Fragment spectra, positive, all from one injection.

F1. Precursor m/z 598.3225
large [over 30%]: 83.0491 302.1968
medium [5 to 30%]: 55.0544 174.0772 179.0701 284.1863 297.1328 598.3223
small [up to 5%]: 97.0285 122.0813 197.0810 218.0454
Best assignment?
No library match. Candidate ion formulas, none certain: C30H48NO11+, score 0.25. Small ions: 55.0544 C4H7+. Observed at 16.1 min.

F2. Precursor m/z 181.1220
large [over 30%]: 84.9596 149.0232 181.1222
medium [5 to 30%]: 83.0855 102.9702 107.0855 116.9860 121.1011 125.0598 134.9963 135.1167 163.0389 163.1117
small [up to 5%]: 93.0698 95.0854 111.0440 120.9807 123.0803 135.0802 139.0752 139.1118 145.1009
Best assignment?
Likely formula C11H16O2 ([M+H]+, ion C11H17O2+). Observed at 16.1 min.

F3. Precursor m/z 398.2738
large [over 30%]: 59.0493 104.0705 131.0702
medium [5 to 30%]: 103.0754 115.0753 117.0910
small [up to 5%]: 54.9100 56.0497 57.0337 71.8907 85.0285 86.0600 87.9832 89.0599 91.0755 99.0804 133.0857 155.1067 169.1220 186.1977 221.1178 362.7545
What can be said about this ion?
Ion formula C18H40NO8+; adduct and structure open. This scan alone may not settle the call. Observed at 16.2 min.

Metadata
Acquired on: Q Exactive HF
Preparation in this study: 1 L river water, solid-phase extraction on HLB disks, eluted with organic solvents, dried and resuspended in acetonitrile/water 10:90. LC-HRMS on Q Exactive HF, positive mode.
This injection: material: river surface water; setting: river, Luxembourg monitoring; method: LC-HRMS Q Exactive HF, positive mode; extract: solid-phase extraction (HLB disk), acetonitrile/water 10:90
Title: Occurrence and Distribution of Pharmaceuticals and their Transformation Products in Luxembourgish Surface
